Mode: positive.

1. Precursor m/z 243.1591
tall (>50%):
71.0494 [C4H7O+ (C9H16O3 lost)], 73.0650 [C4H9O+ (C9H14O3 lost)], 81.0700 [C6H9+ (C7H14O4 lost)], 93.0699 [C7H9+ (C6H14O4 lost)], 97.0648 [C6H9O+ (C7H14O3 lost)], 99.0805 [C6H11O+ (C7H12O3 lost)], 165.1275 [C11H17O+ (C2H6O3 lost)], 183.1019 [C10H15O3+ (C3H8O lost)], 183.1382 [C11H19O2+ (C2H4O2 lost)], 225.1122
medium (10-50%):
95.0856 [C7H11+ (C6H12O4 lost)], 137.1328 [C10H17+ (C3H6O4 lost)], 147.1172 [C11H15+ (C2H8O4 lost)], 189.0912
ID: Likely formula C13H22O4 ([M+H]+, ion C13H23O4+). Retention 182 s.

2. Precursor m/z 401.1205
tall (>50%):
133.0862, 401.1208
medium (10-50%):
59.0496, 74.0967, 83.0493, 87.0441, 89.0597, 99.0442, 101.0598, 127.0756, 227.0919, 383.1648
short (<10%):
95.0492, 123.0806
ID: Small ions: 133.0862 C6H13O3+, 127.0756 C7H11O2+, 123.0806 C8H11O+, 101.0598 C5H9O2+, 99.0442 C5H7O2+, 95.0492 C6H7O+, 89.0597 C4H9O2+, 87.0441 C4H7O2+, 83.0493 C5H7O+, 74.0967 C4H12N+, 59.0496 C3H7O+. Ranked ion formulas (unconfirmed): C16H21N2O10+ 0.11. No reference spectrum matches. Retention 183 s.

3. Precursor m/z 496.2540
tall (>50%):
107.0492 [C7H7O+]
medium (10-50%):
133.0650 [C9H9O+], 147.0806 [C10H11O+], 187.1120 [C13H15O+], 281.1535
short (<10%):
108.0525, 121.0649, 145.0650, 161.0960 [C11H13O+], 188.1153, 282.1569, 299.1641
ID: [M+NH4]+ of C25H34O9; a weak lead is OCC1OC(OC(CCc2ccc(O)cc2)CC(O)CCc2ccc(O)cc2)C(O)C(O)C1O or something close to it. Retention 184 s.
Candidates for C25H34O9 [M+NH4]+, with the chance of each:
- OCC1OC(OC(CCc2ccc(O)cc2)CC(O)CCc2ccc(O)cc2)C(O)C(O)C1O, p=52%
- OCC1OC(OC(CCc2ccc(O)cc2)C(O)CCCc2ccc(O)cc2)C(O)C(O)C1O, p=6%
- none of these, p=42%

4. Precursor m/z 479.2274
tall (>50%):
107.0492 [C7H7O+]
medium (10-50%):
133.0650 [C9H9O+], 187.1120 [C13H15O+]
short (<10%):
108.0525, 121.0650, 131.0495, 145.0650, 147.0807 [C10H11O+], 149.0599, 157.0649, 161.0961 [C11H13O+], 173.0600, 281.1537 [C19H21O2+ (C6H14O7 lost)]
ID: [M+H]+ of C25H34O9; a weak lead is OCC1OC(OC(CCc2ccc(O)cc2)CC(O)CCc2ccc(O)cc2)C(O)C(O)C1O or something close to it. Retention 185 s.
Candidates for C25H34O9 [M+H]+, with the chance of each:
- OCC1OC(OC(CCc2ccc(O)cc2)CC(O)CCc2ccc(O)cc2)C(O)C(O)C1O, p=61%
- OCC1OC(OC(CCCCc2ccc(O)c(O)c2)CCc2ccc(O)cc2)C(O)C(O)C1O, p=5%
- none of these, p=34%

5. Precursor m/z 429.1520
tall (>50%):
232.0706 [C11H13NaO4+•], 429.1522 [C21H26NaO8+ (precursor)]
medium (10-50%):
233.0737
short (<10%):
74.0967, 87.0441 [C4H7O2+], 95.0492 [C6H7O+], 99.0441 [C5H7O2+], 127.0756 [C7H11O2+], 153.0913 [C9H13O2+], 183.1018 [C10H15O3+], 217.0474 [C10H10NaO4+], 234.0861, 261.0423, 349.2007
ID: Likely formula C21H26O8 ([M+Na]+, ion C21H26NaO8+). Retention 185 s.
Candidates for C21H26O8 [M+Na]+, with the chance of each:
- COc1cc(C(O)C(CO)Oc2c(OC)cc(C=CCO)cc2OC)ccc1O, p=15%
- none of these, p=85%

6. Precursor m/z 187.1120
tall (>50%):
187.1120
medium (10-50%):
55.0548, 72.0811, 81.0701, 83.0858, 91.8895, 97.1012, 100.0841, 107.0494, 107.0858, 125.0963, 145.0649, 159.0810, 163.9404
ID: Best ion formula, uncertain: C13H15O+. Possibly formed in the source. Retention 185 s.

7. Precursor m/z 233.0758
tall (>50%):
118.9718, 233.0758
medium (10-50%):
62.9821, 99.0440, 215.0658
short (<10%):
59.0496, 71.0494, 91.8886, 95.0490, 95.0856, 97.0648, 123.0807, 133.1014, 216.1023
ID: Losses from the precursor: H2O to 215.0658. Small ions: 133.1014 C10H13+, 99.0440 C5H7O2+, 95.0490 C6H7O+, 71.0494 C4H7O+, 59.0496 C3H7O+. Ranked ion formulas (unconfirmed): C10H18O2PS+ 0.27; C11H18ClOS+ 0.08. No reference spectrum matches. Retention 186 s.

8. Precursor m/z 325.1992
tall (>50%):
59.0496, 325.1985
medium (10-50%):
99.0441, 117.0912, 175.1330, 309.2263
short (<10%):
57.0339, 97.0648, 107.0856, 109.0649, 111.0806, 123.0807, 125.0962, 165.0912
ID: Small ions: 125.0962 C8H13O+, 123.0807 C8H11O+, 117.0912 C6H13O2+, 109.0649 C7H9O+, 107.0856 C8H11+, 99.0441 C5H7O2+, 59.0496 C3H7O+, 57.0339 C3H5O+. Ranked ion formulas (unconfirmed): C16H30NaO5+ 0.09. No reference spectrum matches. Retention 186 s.

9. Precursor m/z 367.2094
tall (>50%):
367.2090 [C18H32NaO6+ (precursor)]
short (<10%):
59.0495 [C3H7O+], 81.0700 [C6H9+], 93.0699 [C7H9+], 95.0490 [C6H7O+], 95.0855 [C7H11+], 99.0440 [C5H7O2+], 113.0962 [C7H13O+], 123.0803 [C8H11O+], 135.0806 [C9H11O+], 233.0763, 251.0892 [C11H16NaO5+ (C7H16O lost)], 251.1253 [C12H20NaO4+ (C6H12O2 lost)], 349.1988 [C18H30NaO5+ (H2O lost)]
ID: Best ion formula, uncertain: C18H32NaO6+. Retention 187 s.

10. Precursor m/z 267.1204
tall (>50%):
267.1202 [C12H20NaO5+ (precursor)]
medium (10-50%):
69.0338 [C4H5O+ (C8H15NaO4 lost)], 99.0441 [C5H7O2+ (C7H13NaO3 lost)], 123.0806 [C8H11O+ (C4H9NaO4 lost)], 125.0599 [C7H9O2+ (C5H11NaO3 lost)], 150.0914, 168.1020, 204.1022, 209.1172 [C12H17O3+ (H3NaO2 lost)]
short (<10%):
119.0856 [C9H11+ (C3H9NaO5 lost)], 127.0755 [C7H11O2+ (C5H9NaO3 lost)], 149.0963 [C10H13O+ (C2H7NaO4 lost)], 249.1485, 250.1066
ID: Likely formula C12H20O5 ([M+Na]+, ion C12H20NaO5+). A better scan would help confirm this. Retention 188 s.

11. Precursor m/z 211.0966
tall (>50%):
105.0335 [C7H5O+ benzoyl], 149.0597 [C9H9O2+ (C2H6O2 lost)]
medium (10-50%):
150.0630
short (<10%):
106.0368
ID: Likely 2-(2-Hydroxyethoxy)ethyl benzoate, O=C(OCCOCCO)c1ccccc1 (C11H14O4, [M+H]+). Retention 190 s.
Candidates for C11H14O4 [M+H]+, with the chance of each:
- 2-(2-Hydroxyethoxy)ethyl benzoate, O=C(OCCOCCO)c1ccccc1, p=76%
- none of these, p=24%

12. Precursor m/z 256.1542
tall (>50%):
95.0855 [C7H11+ (C6H11NO4 lost)], 101.0598 [C5H9O2+ (C8H13NO2 lost)], 121.1013 [C9H13+ (C4H9NO4 lost)], 149.0598, 181.1224 [C11H17O2+ (C2H5NO2 lost)], 221.1173 [C13H17O3+ (H2O + NH3 lost)], 241.1434
medium (10-50%):
99.0441 [C5H7O2+ (C8H15NO2 lost)], 129.0547 [C6H9O3+ (C7H13NO lost)], 141.0913 [C8H13O2+ (C5H9NO2 lost)], 163.1115 [C11H15O+ (C2H7NO3 lost)], 183.1017 [C10H15O3+ (C3H7NO lost)], 203.1068 [C13H15O2+ (2 H2O + NH3 lost)], 223.1326
ID: Likely formula C13H18O4 ([M+NH4]+, ion C13H22NO4+). Retention 191 s.

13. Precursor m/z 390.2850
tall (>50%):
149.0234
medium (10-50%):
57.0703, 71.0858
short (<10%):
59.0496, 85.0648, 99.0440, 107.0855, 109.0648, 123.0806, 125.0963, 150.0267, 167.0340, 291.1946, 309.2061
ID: Small ions: 125.0963 C8H13O+, 99.0440 C5H7O2+, 71.0858 C5H11+, 57.0703 C4H9+. No confident formula. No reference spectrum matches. Retention 191 s.

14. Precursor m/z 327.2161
tall (>50%):
59.0496 [C3H7O+]
medium (10-50%):
71.0494 [C4H7O+], 81.0700 [C6H9+], 83.0492 [C5H7O+], 85.0648 [C5H9O+], 93.0699 [C7H9+], 95.0855 [C7H11+], 99.0441 [C5H7O2+], 107.0856 [C8H11+], 109.0649 [C7H9O+], 119.0857 [C9H11+], 123.0805 [C8H11O+], 125.0963 [C8H13O+], 149.0962 [C10H13O+ (C8H18O4 lost)]
ID: Likely formula C18H30O5 ([M+H]+, ion C18H31O5+). Retention 192 s.

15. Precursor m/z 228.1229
tall (>50%):
149.0598 [C9H9O2+ (C2H9NO2 lost)]
medium (10-50%):
105.0335 [C7H5O+ benzoyl], 150.0631
short (<10%):
106.0369
ID: Likely 2-(2-Hydroxyethoxy)ethyl benzoate, O=C(OCCOCCO)c1ccccc1 (C11H14O4, [M+NH4]+). Class: Benzene and substituted derivatives. Retention 192 s.
Candidates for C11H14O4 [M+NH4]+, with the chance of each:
- 2-(2-Hydroxyethoxy)ethyl benzoate, O=C(OCCOCCO)c1ccccc1, p=82%
- none of these, p=18%

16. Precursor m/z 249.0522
tall (>50%):
95.0855 [C7H11+ (C4H3KO4 lost)], 105.0700 [C8H9+ (C3H5KO4 lost)], 109.0649 [C7H9O+ (C4H5KO3 lost)], 131.0861 [C10H11+ (CH3KO4 lost)], 133.1016, 145.1019, 162.0912, 171.1171, 173.0963, 189.1279, 191.1065, 204.1019, 231.1377, 249.0522 [C11H14KO4+ (precursor)]
ID: Best ion formula, uncertain: C11H14KO4+. Retention 192 s.

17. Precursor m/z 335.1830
tall (>50%):
335.1826 [C17H28NaO5+ (precursor)]
medium (10-50%):
299.1483
short (<10%):
81.0700 [C6H9+], 93.0698 [C7H9+], 95.0492 [C6H7O+], 99.0440 [C5H7O2+], 133.1015 [C10H13+], 151.1118 [C10H15O+ (C7H13NaO4 lost)], 161.0960 [C11H13O+ (C6H15NaO4 lost)], 221.0783 [C10H14NaO4+ (C7H14O lost)], 225.1121 [C12H17O4+ (C5H11NaO lost)], 251.1253 [C12H20NaO4+ (C5H8O lost)], 295.0485, 300.1521
ID: Likely formula C17H28O5 ([M+Na]+, ion C17H28NaO5+). A better scan would help confirm this. Retention 193 s.

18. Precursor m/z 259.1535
tall (>50%):
95.0855 [C7H11+ (C6H12O5 lost)], 121.1013 [C9H13+ (C4H10O5 lost)], 139.1120 [C9H15O+ (C4H8O4 lost)], 225.1484
medium (10-50%):
81.0700 [C6H9+ (C7H14O5 lost)], 93.0698 [C7H9+ (C6H14O5 lost)], 101.0598 [C5H9O2+ (C8H14O3 lost)], 123.1169 [C9H15+ (C4H8O5 lost)], 181.1224 [C11H17O2+ (C2H6O3 lost)], 203.1281 [C10H19O4+ (C3H4O lost)], 207.1382, 241.1431 [C13H21O4+ (H2O lost)], 243.1591, 259.1540 [C13H23O5+ (precursor)]
ID: The ion is C13H23O5+. Retention 193 s.

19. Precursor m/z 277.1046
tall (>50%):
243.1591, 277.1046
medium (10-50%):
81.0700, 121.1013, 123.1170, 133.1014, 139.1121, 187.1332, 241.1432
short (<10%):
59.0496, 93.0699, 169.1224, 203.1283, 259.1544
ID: The ion is C13H18NaO5+. This ion alone may not settle the call. Retention 194 s.

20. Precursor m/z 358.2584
tall (>50%):
167.1431 [C11H19O+ (C8H17NO4 lost)]
medium (10-50%):
74.0967, 93.0699 [C7H9+], 95.0491 [C6H7O+], 99.0441 [C5H7O2+], 107.0858 [C8H11+], 109.0650 [C7H9O+], 141.0912 [C8H13O2+], 149.0963 [C10H13O+], 149.1327 [C11H17+], 153.0910 [C9H13O2+], 277.1795 [C17H25O3+ (C2H11NO2 lost)], 295.1904 [C17H27O4+ (C2H9NO lost)], 358.2589 [C19H36NO5+ (precursor)]
ID: Best ion formula, uncertain: C19H36NO5+. Retention 194 s.

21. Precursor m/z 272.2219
tall (>50%):
127.0755 [C7H11O2+ (C8H19NO lost)], 163.0754, 205.0814
medium (10-50%):
83.0492 [C5H7O+ (C10H23NO2 lost)], 90.9767, 95.0857 [C7H11+ (C8H19NO3 lost)], 99.0441 [C5H7O2+ (C10H23NO lost)], 105.0336 [C7H5O+ (C8H25NO2 lost)], 109.0651 [C7H9O+ (C8H21NO2 lost)], 123.0807 [C8H11O+ (C7H19NO2 lost)], 133.1016 [C10H13+ (C5H17NO3 lost)], 141.0915 [C8H13O2+ (C7H17NO lost)], 153.0912, 209.1543 [C13H21O2+ (C2H9NO lost)]
ID: Best ion formula, uncertain: C15H30NO3+. Retention 195 s.

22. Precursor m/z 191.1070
tall (>50%):
128.0195, 133.1014 [C10H13+ (C2H2O2 lost)]
medium (10-50%):
105.0699 [C8H9+ (C4H6O2 lost)], 107.0855 [C8H11+ (C4H4O2 lost)], 119.0856 [C9H11+ (C3H4O2 lost)], 121.1013 [C9H13+ (C3H2O2 lost)], 131.0858 [C10H11+ (C2H4O2 lost)], 135.0807 [C9H11O+ (C3H4O lost)], 145.1013 [C11H13+ (CH2O2 lost)], 161.0599 [C10H9O2+ (C2H6 lost)], 163.1116 [C11H15O+ (CO lost)], 173.0962 [C12H13O+ (H2O lost)], 173.1326, 191.1069 [C12H15O2+ (precursor)]
ID: The ion is C12H15O2+. A better scan would help confirm this. Retention 195 s.

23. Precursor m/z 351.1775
tall (>50%):
235.0939 [C11H16NaO4+ (C6H12O2 lost)]
medium (10-50%):
236.0974, 277.1048 [C13H18NaO5+ (C4H10O lost)], 293.1357 [C14H22NaO5+ (C3H6O lost)], 351.1779 [C17H28NaO6+ (precursor)]
short (<10%):
99.0440, 109.0649, 217.0811, 237.0520, 294.1386, 317.1579
ID: Likely formula C17H28O6 ([M+Na]+, ion C17H28NaO6+). Retention 195 s.

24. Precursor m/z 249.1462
tall (>50%):
249.1461 [C13H22NaO3+ (precursor)]
medium (10-50%):
95.0855 [C7H11+ (C6H11NaO3 lost)], 121.1013 [C9H13+ (C4H9NaO3 lost)], 167.1066 [C10H15O2+ (C3H7NaO lost)]
short (<10%):
81.0700 [C6H9+ (C7H13NaO3 lost)], 91.8892, 95.0492 [C6H7O+ (C7H15NaO2 lost)], 99.0440 [C5H7O2+ (C8H15NaO lost)], 109.0648 [C7H9O+ (C6H13NaO2 lost)], 119.0857 [C9H11+ (C4H11NaO3 lost)], 123.0806 [C8H11O+ (C5H11NaO2 lost)], 145.1012 [C11H13+ (C2H9NaO3 lost)], 191.1069, 231.1382
ID: Best ion formula, uncertain: C13H22NaO3+. Retention 196 s.
Candidates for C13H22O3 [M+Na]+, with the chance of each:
- Methyl dihydrojasmonate, CCCCCC1C(=O)CCC1CC(=O)OC, p=34%
- none of these, p=66%

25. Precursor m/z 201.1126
tall (>50%):
113.0962 [C7H13O+ (C3H4O3 lost)]
medium (10-50%):
81.0700 [C6H9+ (C4H8O4 lost)], 95.0855 [C7H11+ (C3H6O4 lost)], 123.0806 [C8H11O+ (C2H6O3 lost)], 141.0913 [C8H13O2+ (C2H4O2 lost)]
short (<10%):
57.0340 [C3H5O+ (C7H12O3 lost)], 85.0285 [C4H5O2+ (C6H12O2 lost)], 99.0441 [C5H7O2+ (C5H10O2 lost)], 99.0805, 105.0701 [C8H9+ (C2H8O4 lost)], 114.0996, 128.1436, 131.9746, 142.0946
ID: Likely formula C10H16O4 ([M+H]+, ion C10H17O4+). Retention 197 s.

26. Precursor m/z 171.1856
tall (>50%):
100.1121 [C6H14N+ (C4H9N lost)]
medium (10-50%):
113.1074 [C6H13N2+ (C4H10 lost)], 142.1466
short (<10%):
72.0447, 72.0810 [C4H10N+ (C6H13N lost)], 86.0964, 88.9526, 89.0709, 101.1154, 109.1013, 128.1436 [C8H18N+ (C2H5N lost)], 143.1500, 148.9772, 171.1856 [C10H23N2+ (precursor)]
ID: Likely formula C10H22N2 ([M+H]+, ion C10H23N2+). Retention 197 s.
Candidates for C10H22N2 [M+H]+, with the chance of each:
- N,N,N',N'-tetraethylethene-1,2-diamine, CCN(C=CN(CC)CC)CC, p=14%
- none of these, p=86%

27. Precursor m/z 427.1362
tall (>50%):
427.1365 [C21H24NaO8+ (precursor)]
medium (10-50%):
230.0546 [C11H11NaO4+•]
short (<10%):
74.0967, 89.0597 [C4H9O2+], 95.0491 [C6H7O+], 99.0441 [C5H7O2+], 109.0648 [C7H9O+], 123.0807 [C8H11O+], 127.0756 [C7H11O2+], 153.0904 [C9H13O2+], 165.0903 [C10H13O2+], 231.0599, 277.2433, 375.2184
ID: Best ion formula, uncertain: C21H24NaO8+. Retention 198 s.
Candidates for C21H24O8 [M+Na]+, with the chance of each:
- armaosigenin, COc1cc(C(O)C(CO)Oc2c(OC)cc(C=CC=O)cc2OC)ccc1O, p=12%
- COC(=O)C=Cc1ccc(OC(CO)C(O)c2ccc(O)c(OC)c2)c(OC)c1, p=5%
- none of these, p=83%

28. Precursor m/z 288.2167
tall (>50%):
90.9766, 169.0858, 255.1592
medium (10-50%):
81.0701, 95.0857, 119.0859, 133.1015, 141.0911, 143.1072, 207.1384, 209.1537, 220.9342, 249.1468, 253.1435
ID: Likely formula C15H26O4 ([M+NH4]+, ion C15H30NO4+). Much of the strong signal is not assigned to this ion. Retention 198 s.

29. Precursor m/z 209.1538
tall (>50%):
99.0441 [C5H7O2+ (C8H14 lost)], 99.0805 [C6H11O+ (C7H10O lost)], 105.0336 [C7H5O+ (C6H16O lost)], 109.1013 [C8H13+ (C5H8O2 lost)], 149.0598, 153.0911 [C9H13O2+ (C4H8 lost)]
medium (10-50%):
71.0494 [C4H7O+ (C9H14O lost)], 93.0699 [C7H9+ (C6H12O2 lost)], 109.0649 [C7H9O+ (C6H12O lost)], 127.0756 [C7H11O2+ (C6H10 lost)], 133.1014 [C10H13+ (C3H8O2 lost)], 145.1014 [C11H13+ (C2H8O2 lost)], 163.1117 [C11H15O+ (C2H6O lost)], 191.1069
ID: Likely formula C13H20O2 ([M+H]+, ion C13H21O2+). Retention 199 s.

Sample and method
Organism: Homo sapiens
MS platform: Q Exactive
Preparation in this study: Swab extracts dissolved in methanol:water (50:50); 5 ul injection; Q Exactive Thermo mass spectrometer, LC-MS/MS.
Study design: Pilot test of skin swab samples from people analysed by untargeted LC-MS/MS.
Material: skin swab
Extract: methanol:water (50:50)
Method: Q Exactive, LC-MS/MS
Title: CMI Loreal pilot swab samples test
